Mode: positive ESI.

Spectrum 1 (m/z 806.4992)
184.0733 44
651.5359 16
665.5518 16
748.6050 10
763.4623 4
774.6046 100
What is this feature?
Ion formula probably C44H73NO10P+. Retention time: 6.9 min.

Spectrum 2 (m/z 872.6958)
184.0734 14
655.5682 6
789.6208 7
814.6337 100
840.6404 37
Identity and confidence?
Ion formula probably C49H96N2O8P+. Retention time: 7.2 min.

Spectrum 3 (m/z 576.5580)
133.0865 20
151.0955 45 C6H15O4+
159.0639 9
177.1079 2
195.1215 54 C8H19O5+
205.0826 3
252.2767 5
279.1638 4
280.1675 5
333.3067 5
363.3115 3 C20H43O5+
381.3007 4
391.3569 2
441.3144 2
518.3938 7
518.5015 19
518.5241 30
576.5549 100 C34H74NO5+ precursor
Annotation?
Ion formula probably C34H74NO5+. Estimated probability 0.58. Retention time: 7.4 min.
Structure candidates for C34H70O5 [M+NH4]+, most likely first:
CCCCCCCCCCCCCOCCOCCOCCOCCOCCCCCCCCCCCCC 0.20
none of these 0.80

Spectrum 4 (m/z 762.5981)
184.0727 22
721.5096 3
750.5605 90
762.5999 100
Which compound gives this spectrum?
Ion formula probably C42H85NO8P+. Retention time: 7.6 min.

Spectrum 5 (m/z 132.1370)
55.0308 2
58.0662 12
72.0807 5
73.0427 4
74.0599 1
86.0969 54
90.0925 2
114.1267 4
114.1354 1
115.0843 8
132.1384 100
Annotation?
Small ions: 114.1267 C7H16N+, 86.0969 C5H12N+, 72.0807 C4H10N+. Retention time: 7.8 min.

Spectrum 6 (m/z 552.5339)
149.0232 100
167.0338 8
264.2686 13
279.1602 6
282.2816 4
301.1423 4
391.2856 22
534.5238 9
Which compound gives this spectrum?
Ion formula C35H70NO3+; adduct and structure open. This scan alone may not settle the call. Retention time: 7.8 min.

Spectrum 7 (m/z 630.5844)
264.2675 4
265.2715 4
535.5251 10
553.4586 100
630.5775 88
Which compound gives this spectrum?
Ion formula probably C39H77NNaO3+. Another ion of the same compound would help confirm this. Much of the strong signal is not assigned to this ion. Retention time: 8.1 min.

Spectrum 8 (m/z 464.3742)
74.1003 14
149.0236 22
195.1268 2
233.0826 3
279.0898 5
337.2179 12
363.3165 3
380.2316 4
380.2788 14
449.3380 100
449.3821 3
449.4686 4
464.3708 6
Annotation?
Ion formula probably C28H50NO4+. This scan alone may not settle the call. Much of the strong signal is not assigned to this ion. Retention time: 8.2 min.

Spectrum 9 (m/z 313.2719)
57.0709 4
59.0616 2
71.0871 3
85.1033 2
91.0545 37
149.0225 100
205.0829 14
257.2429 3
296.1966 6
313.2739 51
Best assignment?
Ion formula C19H37O3+; adduct and structure open. May be an in-source fragment. Retention time: 8.3 min.

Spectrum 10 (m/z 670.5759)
268.2995 7 C18H38N+
385.2750 94 C25H37O3+
619.5287 73 C42H69NO2+•
653.5544 8
655.5865 20
670.5720 100 C43H76NO4+ precursor
Best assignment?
Ion formula probably C43H76NO4+. Class: Glycerolipids. Estimated probability 0.82. Retention time: 8.3 min.

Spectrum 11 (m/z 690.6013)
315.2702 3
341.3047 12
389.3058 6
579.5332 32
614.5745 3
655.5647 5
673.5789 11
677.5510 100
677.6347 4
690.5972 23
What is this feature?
Ion formula probably C43H80NO5+. This scan alone may not settle the call. Much of the strong signal is not assigned to this ion. Retention time: 8.4 min.

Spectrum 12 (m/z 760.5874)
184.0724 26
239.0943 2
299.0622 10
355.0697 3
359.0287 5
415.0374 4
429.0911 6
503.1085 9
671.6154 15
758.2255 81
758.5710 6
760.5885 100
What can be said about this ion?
Ion formula probably C42H83NO8P+. Retention time: 8.6 min.

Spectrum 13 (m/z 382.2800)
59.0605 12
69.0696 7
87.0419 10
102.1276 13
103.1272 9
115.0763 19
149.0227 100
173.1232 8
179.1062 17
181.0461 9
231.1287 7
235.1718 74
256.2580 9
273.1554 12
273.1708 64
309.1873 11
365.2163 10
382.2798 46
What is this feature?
Small ions: 102.1276 C6H16N+, 69.0696 C5H9+, 59.0605 C2H7N2+. Retention time: 8.6 min.

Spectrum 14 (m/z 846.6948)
184.0714 13
264.2674 4
282.2810 6
300.2903 4 C18H38NO2+
318.3037 4
367.2699 8
384.3360 12
483.3517 4
500.3846 6 C28H55NO4P+
632.6352 5 C42H82NO2+
650.6485 42
668.6518 100 C42H86NO4+
788.6234 6
846.6995 58 C48H97NO8P+ precursor
Which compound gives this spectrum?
Ion formula probably C48H97NO8P+. Estimated probability 0.59. Retention time: 8.6 min.

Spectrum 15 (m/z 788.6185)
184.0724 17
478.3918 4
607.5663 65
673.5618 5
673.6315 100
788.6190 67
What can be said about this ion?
Ion formula probably C44H87NO8P+. Retention time: 8.8 min.

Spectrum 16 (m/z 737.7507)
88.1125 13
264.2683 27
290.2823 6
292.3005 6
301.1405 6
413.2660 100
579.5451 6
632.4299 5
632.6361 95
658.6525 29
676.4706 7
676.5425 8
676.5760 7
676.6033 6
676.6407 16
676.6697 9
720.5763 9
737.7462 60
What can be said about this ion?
Ion formula probably C47H97N2O3+. Much of the strong signal is not assigned to this ion. Retention time: 8.9 min.

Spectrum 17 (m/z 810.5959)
184.0731 14 C5H15NO4P+
625.5126 1
627.5308 2
651.5342 28
710.3869 8
721.4717 2
721.5035 3
721.5508 4 C43H78O6P+ (loss of C3H7NO2)
721.5860 7 C44H82O5P+ (loss of C2H3NO3)
734.5678 65 C40H81NO8P+ (loss of C6H4)
751.5530 16 C43H78NO7P+•
792.5530 36
810.6011 100 C46H85NO8P+ precursor
Best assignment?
Ion formula probably C46H85NO8P+. This scan alone may not settle the call. Estimated probability 0.81. Retention time: 9.0 min.

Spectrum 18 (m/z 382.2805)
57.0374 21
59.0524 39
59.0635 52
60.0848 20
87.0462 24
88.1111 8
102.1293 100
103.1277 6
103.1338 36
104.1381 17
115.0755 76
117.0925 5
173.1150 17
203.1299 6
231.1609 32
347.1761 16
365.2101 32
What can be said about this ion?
Ion formula probably C18H40NO7+. The call may need more than this one scan. Much of the strong signal is not assigned to this ion. Retention time: 9.1 min.

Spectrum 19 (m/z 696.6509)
297.2774 3 C19H37O2+
325.3127 4
382.2448 1
382.2880 3
382.3199 2
383.3153 7 C23H43O4+
411.3483 7 C25H47O4+
412.3772 3 C25H50NO3+
439.3766 7 C27H51O4+
440.4049 3
467.4102 11 C29H55O4+
495.4370 2 C31H59O4+
523.4683 5 C33H63O4+
551.5054 3 C35H67O4+
579.5378 2
581.5403 15
684.6137 26
696.6511 100 C43H86NO5+ precursor
What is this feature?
Ion formula probably C43H86NO5+. Estimated probability 0.82. Retention time: 9.1 min.

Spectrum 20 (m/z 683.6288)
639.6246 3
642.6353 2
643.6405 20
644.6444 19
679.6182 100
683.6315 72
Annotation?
Reads as inorganic or metal-containing ion. Estimated probability 0.80. Retention time: 9.2 min.

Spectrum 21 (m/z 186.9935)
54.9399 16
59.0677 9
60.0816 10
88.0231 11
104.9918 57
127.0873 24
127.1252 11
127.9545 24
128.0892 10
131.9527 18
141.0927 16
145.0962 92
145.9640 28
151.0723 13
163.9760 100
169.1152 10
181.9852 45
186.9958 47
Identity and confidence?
No confident match or formula. Retention time: 9.6 min.

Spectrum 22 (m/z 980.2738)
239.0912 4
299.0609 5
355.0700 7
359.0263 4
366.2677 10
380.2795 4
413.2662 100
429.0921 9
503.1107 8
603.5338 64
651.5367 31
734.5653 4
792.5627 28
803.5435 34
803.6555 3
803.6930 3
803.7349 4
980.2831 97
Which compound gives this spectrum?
Reads as siloxane background ion. This scan alone may not settle the call. Estimated probability 0.88. Retention time: 9.7 min.

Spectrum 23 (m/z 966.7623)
413.2646 17
439.3801 9
467.4108 15 C29H55O4+
478.3901 32 C29H52NO4+
495.4412 13 C31H59O4+
523.4712 16
551.5014 5 C35H67O4+
579.5367 2
599.5067 2
621.4887 15 C41H65O4+
623.5097 7 C37H69NO6+•
625.5339 1
695.5009 2
740.5109 4
740.5918 3
740.6775 46 C45H90NO6+
949.7435 1
966.7600 100 C63H100NO6+ precursor
Identity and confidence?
Ion formula probably C63H100NO6+. Estimated probability 0.59. Retention time: 9.8 min.

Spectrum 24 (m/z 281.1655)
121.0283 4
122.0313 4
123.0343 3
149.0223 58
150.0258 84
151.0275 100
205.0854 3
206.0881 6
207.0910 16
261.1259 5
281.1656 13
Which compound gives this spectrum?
Ion formula probably C16H23O4+. The selected precursor is its M+2 isotope peak. Retention time: 10.1 min.

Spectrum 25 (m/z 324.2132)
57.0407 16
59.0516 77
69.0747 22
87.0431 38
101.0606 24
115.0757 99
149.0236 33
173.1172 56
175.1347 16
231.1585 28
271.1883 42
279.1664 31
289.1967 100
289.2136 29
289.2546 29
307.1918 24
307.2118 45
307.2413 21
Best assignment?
Small ions: 115.0757 C6H11O2+, 101.0606 C5H9O2+, 87.0431 C4H7O2+. Retention time: 10.2 min.

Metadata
Source: Mus musculus
This injection: time: 1 year old; method: QTOF positive mode; sex: male; material: retinal tissue
Study: Metabolomics Workbench ST000681 - GNPS - Retinal tissue knockout to study efflux of cholesterol (AGCA1/G1 double KO - TY and LysM cre)
Accession: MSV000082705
